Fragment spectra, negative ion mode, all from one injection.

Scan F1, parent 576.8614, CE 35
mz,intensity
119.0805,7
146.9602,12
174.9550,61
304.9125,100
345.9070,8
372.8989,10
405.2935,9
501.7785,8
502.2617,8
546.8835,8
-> Likely inorganic or metal-containing ion. (p = 0.80). It comes off at 722 s.

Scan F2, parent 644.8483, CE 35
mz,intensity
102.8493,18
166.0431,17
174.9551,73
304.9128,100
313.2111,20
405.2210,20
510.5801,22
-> Likely inorganic or metal-containing ion. (p = 0.65). It comes off at 722 s.

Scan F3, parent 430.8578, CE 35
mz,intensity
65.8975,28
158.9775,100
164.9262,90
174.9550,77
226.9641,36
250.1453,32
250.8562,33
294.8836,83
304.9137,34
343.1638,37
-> Likely inorganic or metal-containing ion. (p = 0.80). It comes off at 723 s.

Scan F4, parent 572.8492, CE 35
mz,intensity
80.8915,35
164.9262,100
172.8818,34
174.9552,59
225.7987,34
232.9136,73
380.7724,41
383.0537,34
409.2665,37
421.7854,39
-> Likely inorganic or metal-containing ion. (p = 0.65). It comes off at 722 s.

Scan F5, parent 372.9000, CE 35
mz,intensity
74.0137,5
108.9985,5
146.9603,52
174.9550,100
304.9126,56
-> Likely inorganic or metal-containing ion. (p = 0.80). It comes off at 722 s.

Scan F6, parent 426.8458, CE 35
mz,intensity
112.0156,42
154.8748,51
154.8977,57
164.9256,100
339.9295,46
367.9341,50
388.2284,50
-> Likely inorganic or metal-containing ion. (p = 0.65). It comes off at 723 s.

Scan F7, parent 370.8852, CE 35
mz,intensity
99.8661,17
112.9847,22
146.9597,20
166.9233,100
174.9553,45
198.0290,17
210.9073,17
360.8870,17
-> Likely inorganic or metal-containing ion. (p = 0.80). It comes off at 721 s.

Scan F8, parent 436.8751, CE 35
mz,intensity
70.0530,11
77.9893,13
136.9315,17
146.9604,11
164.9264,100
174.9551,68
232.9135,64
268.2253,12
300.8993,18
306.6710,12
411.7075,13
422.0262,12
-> Likely inorganic or metal-containing ion. (p = 0.80). It comes off at 721 s.

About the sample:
Species: Homo sapiens
Mass spectrometer: Obitrap ID-X Tribrid
Sample: method: HILIC, negative ESI, metabolomics; decomposition stage: Fresh; time: 2-10 days (fresh, pre-placement); clinical group: deceased body donor; material: tibial bone
Study: The “ForensOMICS” approach to forensic post-mortem interval estimation: combining metabolomics, lipidomics and proteomics for the analysis human skeletal remains
Repository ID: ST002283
